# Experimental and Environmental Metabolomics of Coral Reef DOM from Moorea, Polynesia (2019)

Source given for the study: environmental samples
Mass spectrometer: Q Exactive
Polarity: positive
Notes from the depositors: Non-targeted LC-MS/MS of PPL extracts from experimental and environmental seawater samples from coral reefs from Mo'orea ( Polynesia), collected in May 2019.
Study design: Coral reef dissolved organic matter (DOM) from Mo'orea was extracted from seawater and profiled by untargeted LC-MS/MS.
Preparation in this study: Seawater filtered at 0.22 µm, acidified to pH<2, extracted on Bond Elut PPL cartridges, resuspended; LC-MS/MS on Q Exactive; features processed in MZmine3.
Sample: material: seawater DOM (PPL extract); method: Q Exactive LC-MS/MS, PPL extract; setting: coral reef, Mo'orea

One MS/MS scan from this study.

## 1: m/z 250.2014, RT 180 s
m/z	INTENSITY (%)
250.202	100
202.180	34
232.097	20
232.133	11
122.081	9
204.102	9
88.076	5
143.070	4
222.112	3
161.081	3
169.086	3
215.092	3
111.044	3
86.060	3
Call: Fragment formulas: 202.180 C11H24NO2+, 122.081 C4H12NO3+. C12H28NO4+; most likely C12H27NO4 as [M+H]+. No structure assigned. Estimated probability 0.71.
